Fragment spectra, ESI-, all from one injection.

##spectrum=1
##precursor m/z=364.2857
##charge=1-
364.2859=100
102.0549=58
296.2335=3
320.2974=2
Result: Best ion formula, uncertain: C22H38NO3-. This ion alone may not settle the call. Retention time: 2.5 min. Energy setting: 25.

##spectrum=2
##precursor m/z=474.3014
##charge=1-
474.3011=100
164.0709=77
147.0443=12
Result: Likely the lipid FA 22:6 amide of phenylalanine (C31H41NO3, [M-H]-). Retention time: 2.6 min. Energy setting: 25.
Fragment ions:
  474.3011 = precursor
  164.0709 = C9H10NO2-
  147.0443 = C9H7O2-

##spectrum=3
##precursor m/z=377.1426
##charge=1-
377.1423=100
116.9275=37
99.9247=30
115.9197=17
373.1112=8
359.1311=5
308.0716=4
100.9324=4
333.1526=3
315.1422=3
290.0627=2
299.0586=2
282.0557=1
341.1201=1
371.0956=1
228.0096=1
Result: Probably not a sample metabolite as such: iron adduct ion, FeC16H32NO3Cl-. Retention time: 2.6 min. Energy setting: 25.

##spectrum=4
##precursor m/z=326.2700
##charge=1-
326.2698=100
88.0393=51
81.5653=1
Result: Best ion formula, uncertain: C19H36NO3-. This scan alone may not settle the call. Retention time: 2.6 min. Energy setting: 25.

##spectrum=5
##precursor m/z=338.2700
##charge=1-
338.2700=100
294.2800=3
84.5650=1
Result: Ion formula C20H36NO3-; adduct and structure open. This scan alone may not settle the call. Retention time: 2.6 min. Energy setting: 25.
Fragment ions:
  338.2700 = precursor
  294.2800 = C19H36NO- (CO2 lost)

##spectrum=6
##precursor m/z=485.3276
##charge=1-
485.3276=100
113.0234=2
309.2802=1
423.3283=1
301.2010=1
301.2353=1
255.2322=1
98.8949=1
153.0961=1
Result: Best ion formula, uncertain: C30H45O5-. Retention time: 2.6 min. Energy setting: 25.
Fragment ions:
  485.3276 = precursor
  309.2802 = C20H37O2-
  301.2010 = C16H29O5-
  255.2322 = C16H31O2-
  113.0234 = C5H5O3-
Possible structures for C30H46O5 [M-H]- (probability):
  Fomitellic acid b, CC(C)=CCCC(C)C1CCC2(C)C3=C(CCC12C)C1(C)C(O)CC(O)C(C)(C(=O)O)C1CC3=O (0.22)
  CC1(C)CCC2(C(=O)O)C(O)CC3(C)C(C(=O)C=C4C5(C)CCC(O)C(C)(C)C5CCC43C)C2C1 (0.04)
  something else (0.74)

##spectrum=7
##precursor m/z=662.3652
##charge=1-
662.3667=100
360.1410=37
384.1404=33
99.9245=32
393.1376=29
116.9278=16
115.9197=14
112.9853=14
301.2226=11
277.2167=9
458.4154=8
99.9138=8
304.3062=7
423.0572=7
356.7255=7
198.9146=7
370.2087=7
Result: Best ion formula, uncertain: C30H58NNaO11P-. This ion alone may not settle the call. Retention time: 2.7 min. Energy setting: 25.

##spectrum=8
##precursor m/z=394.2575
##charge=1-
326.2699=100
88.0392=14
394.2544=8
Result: Tentatively Ala-C16:0, CCCCCCCCCCCCCCCC(=O)NC(C)C(=O)O or a related isomer (C19H37NO3, [M-H+HCOONa]-). This ion alone may not settle the call. Retention time: 2.7 min. Energy setting: 25.
Fragment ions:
  394.2544 = precursor
  326.2699 = C19H36NO3- (CHNaO2 lost)

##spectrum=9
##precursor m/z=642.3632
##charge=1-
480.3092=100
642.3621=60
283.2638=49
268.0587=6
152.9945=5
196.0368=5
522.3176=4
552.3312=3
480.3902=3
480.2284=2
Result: Ion C29H57NO12P-, likely [M-H]- of C29H58NO12P; structure open. Likely class: Glycerophospholipids. Retention time: 2.7 min. Energy setting: 25.
Fragment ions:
  642.3621 = precursor
  480.3092 = C23H47NO7P-
  283.2638 = C18H35O2-
  268.0587 = C8H15NO7P-
Possible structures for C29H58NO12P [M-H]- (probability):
  CCCCCCCCCCCCCCCCCC(=O)OCC(O)COP(=O)(O)OCCNCC1(O)OCC(O)C(O)C1O (0.31)
  CCCCCCCCCCCCCCCCCC(=O)OC(CO)COP(=O)(O)OCCNCC1(O)OCC(O)C(O)C1O (0.20)
  CCCCCCCCCCCCCCCCCC(=O)OC(COC1OC(CO)C(O)C(O)C1O)COP(=O)(O)OCCN (in silico) (0.03)
  CCCCCCCCCCCCCCCCCC(=O)OCC(O)COP(=O)(O)OCCNC1OC(CO)C(O)C(O)C1O (in silico) (0.03)
  something else (0.43)

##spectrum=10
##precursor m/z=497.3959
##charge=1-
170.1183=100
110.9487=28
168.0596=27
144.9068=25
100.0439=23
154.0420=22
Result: Tentative formulas, best first: C28H53N2O5- (42% of fragment height). Retention time: 2.7 min. Energy setting: 25.

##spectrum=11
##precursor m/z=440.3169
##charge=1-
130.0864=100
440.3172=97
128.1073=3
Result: A weak lead: FA 22:6 amide of leucine, C28H43NO3, [M-H]-. This scan alone may not settle the call. Retention time: 2.7 min. Energy setting: 25.
Fragment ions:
  440.3172 = precursor
  130.0864 = C6H12NO2-

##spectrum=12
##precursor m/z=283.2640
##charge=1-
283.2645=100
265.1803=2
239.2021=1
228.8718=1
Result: Best ion formula, uncertain: C18H35O2-. This scan alone may not settle the call. Retention time: 2.7 min. Energy setting: 25.

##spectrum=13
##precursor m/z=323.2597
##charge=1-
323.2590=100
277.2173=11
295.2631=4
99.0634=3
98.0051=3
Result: Ion C20H35O3-, likely [M-H]- of C20H36O3; structure open. Retention time: 2.7 min. Energy setting: 25.
Fragment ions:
  323.2590 = precursor
  295.2631 = C19H35O2- (CO lost)
  277.2173 = C18H29O2- (C2H6O lost)

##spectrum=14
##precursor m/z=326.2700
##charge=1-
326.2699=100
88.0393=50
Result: Best ion formula, uncertain: C19H36NO3-. Retention time: 2.7 min. Energy setting: 25.

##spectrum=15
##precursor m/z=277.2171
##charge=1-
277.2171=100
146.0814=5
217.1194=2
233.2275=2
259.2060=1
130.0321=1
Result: Best ion formula, uncertain: C18H29O2-. This scan alone may not settle the call. Retention time: 2.7 min. Energy setting: 25.

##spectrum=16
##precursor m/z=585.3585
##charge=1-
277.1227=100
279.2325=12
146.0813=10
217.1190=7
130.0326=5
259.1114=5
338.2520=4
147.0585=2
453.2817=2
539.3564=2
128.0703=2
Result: Best ion formula, uncertain: C30H53N2O7S-. Retention time: 2.7 min. Energy setting: 25.
Fragment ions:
  338.2520 = C20H36NOS-
  279.2325 = C18H31O2-
  259.1114 = C11H19N2O3S-
  217.1190 = C9H17N2O4-
  146.0813 = C6H12NO3-
  130.0326 = C5H8NOS-

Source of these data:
Organism or sample type: Mus musculus
Acquired on: Thermo Q Exactive Plus Orbitrap
Preparation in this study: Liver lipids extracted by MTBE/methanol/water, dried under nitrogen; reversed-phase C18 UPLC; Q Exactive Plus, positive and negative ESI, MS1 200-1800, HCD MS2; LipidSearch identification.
Material: liver
Genotype: wild type
Method: negative mode, reversed phase C18
Treatment: 24 h fasting, no NAC
This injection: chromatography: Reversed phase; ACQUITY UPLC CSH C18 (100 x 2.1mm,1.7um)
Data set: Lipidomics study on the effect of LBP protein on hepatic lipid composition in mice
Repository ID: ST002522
